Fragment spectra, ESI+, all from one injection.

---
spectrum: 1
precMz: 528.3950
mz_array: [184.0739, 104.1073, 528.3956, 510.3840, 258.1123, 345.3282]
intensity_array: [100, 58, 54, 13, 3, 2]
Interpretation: Mass differences fit H2O to 510.3840. By mass alone: 104.1073 C5H14NO+. Formula: undetermined. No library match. RT = 8.0 min

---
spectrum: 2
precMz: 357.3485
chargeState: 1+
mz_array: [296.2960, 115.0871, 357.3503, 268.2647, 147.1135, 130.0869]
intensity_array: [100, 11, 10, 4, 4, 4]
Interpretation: Assigned ions: 296.2960 C19H38NO+, 115.0871 C5H11N2O+. Likely formula C21H44N2O2 ([M+H]+, ion C21H45N2O2+). (p = 0.85). RT = 8.0 min.
Possible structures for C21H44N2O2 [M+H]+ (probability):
3-(hexadecanoylamino)-N,N-dimethylpropan-1-amine oxide, CCCCCCCCCCCCCCCC(=O)NCCC[N+](C)(C)[O-] (15%)
N-[3-(2-hydroxyethylamino)propyl]hexadecanamide, CCCCCCCCCCCCCCCC(=O)NCCCNCCO (7%)
none of these (78%)

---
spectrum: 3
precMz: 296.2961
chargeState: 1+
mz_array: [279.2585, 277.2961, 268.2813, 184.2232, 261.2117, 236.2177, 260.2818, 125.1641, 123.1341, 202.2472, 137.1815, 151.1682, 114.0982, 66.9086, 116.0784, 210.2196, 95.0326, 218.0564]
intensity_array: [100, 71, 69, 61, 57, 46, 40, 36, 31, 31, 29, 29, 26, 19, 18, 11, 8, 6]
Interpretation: Tentative composition C19H38NO+. A better scan would help confirm this. Some main peaks are unassigned, so the spectrum may be mixed. RT = 8.1 min

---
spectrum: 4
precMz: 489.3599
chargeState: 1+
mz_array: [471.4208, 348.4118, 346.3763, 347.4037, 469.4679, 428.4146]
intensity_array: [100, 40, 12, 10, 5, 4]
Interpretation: Composition C30H49O5+; not identified further. A better scan would help confirm this. Some main peaks are unassigned, so the spectrum may be mixed. RT = 8.1 min

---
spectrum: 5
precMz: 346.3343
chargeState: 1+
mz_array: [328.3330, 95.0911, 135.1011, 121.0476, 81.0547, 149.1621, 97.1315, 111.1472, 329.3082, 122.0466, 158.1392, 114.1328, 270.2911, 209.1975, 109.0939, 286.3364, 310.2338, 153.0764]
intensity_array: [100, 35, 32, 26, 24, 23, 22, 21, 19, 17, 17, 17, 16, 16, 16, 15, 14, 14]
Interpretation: Mass differences fit NH3 to 329.3082. Formula: undetermined. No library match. RT = 8.2 min

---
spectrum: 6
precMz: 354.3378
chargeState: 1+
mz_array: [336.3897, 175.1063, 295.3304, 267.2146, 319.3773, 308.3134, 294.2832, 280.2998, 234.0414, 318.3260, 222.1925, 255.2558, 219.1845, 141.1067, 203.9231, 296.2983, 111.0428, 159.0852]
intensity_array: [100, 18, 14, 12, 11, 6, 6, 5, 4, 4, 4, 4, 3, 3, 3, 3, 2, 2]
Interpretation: Tentative composition C22H44NO2+. Some main peaks are unassigned, so the spectrum may be mixed. RT = 8.3 min

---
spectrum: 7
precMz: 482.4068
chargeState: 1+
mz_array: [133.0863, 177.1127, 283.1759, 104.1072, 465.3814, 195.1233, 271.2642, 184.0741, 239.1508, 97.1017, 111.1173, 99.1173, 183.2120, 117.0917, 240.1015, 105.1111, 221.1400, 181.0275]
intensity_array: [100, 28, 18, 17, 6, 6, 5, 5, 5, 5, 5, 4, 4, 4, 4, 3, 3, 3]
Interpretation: Fragments: 465.3814 C25H53O7+, 283.1759 C12H27O7+, 195.1233 C8H19O5+, 111.1173 C8H15+, 99.1173 C7H15+, 97.1017 C7H13+. Likely formula C25H52O7 ([M+NH4]+, ion C25H56NO7+). (p = 0.85). RT = 8.3 min.
Possible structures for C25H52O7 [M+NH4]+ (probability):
CCCCCCCCCCCCCOCCOCCOCCOCCOCCOCCO (20%)
CCCCCCCCCCCC(C)OCCOCCOCCOCCOCCOCCO (in silico) (8%)
none of these (72%)

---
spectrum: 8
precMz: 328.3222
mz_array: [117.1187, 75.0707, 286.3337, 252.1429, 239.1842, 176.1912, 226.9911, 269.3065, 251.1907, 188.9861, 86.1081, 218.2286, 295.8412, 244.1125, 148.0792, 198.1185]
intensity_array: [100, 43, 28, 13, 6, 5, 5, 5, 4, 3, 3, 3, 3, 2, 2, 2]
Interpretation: Composition C20H42NO2+; not identified further. Some main peaks are unassigned, so the spectrum may be mixed. RT = 8.3 min

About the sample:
Source: Homo sapiens
Instrument: LTQ Orbitrap Velos
Treatment: viral protein orf6 plasmid
Time: 48 h
Material: cells
Strain: HEK293T
Study: A global lipid map reveals host dependency factors conserved across SARS-CoV-2 variants
